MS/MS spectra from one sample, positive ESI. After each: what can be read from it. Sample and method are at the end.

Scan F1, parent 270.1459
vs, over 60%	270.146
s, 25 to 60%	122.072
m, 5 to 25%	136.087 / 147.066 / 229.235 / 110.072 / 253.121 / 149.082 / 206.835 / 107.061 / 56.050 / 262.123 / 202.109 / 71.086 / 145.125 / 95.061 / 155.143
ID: Neutral losses: NH3 to 253.121. Tentative composition C13H16N7+. This scan alone may not settle the call. Eluted at 11.4 min.
Possible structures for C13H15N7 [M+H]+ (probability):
- Cc1nc(N(C)Cc2ncccn2)c2cnn(C)c2n1, p=27%
- 2,4-bis(3,5-dimethylpyrazol-1-yl)-1,3,5-triazine, Cc1cc(C)n(-c2ncnc(-n3nc(C)cc3C)n2)n1, p=7%
- something else, p=66%

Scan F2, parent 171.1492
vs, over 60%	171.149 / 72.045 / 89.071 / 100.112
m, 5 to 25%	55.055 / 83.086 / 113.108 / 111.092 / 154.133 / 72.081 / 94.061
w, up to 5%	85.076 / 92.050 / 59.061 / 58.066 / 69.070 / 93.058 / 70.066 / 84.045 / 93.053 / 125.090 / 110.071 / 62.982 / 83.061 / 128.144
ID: Ion C9H19N2O+, likely [M+H]+ of C9H18N2O; structure open. Eluted at 11.4 min.

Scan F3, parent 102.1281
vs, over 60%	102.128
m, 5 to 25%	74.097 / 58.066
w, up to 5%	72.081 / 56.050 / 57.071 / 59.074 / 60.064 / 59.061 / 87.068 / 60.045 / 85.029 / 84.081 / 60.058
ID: Neutral losses: C2H4 to 74.097. Likely Triethylamine, CCN(CC)CC (C6H15N, [M+H]+). Likely class: Organonitrogen compounds. Eluted at 11.4 min.
Possible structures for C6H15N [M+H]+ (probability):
- Triethylamine, CCN(CC)CC, p=75%
- something else, p=25%

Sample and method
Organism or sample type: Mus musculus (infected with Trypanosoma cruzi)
Instrument: Q Exactive
Study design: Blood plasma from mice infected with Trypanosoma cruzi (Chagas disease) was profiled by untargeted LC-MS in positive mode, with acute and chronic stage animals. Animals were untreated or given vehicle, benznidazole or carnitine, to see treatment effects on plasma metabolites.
Run details: material: blood plasma; treatment: vehicle; method: polar C18, positive mode, Q Exactive; latitude and longitude as deposited: 35.19 N, 97.44 W; health: acute Chagas disease; extract: methanol (100%)
Title: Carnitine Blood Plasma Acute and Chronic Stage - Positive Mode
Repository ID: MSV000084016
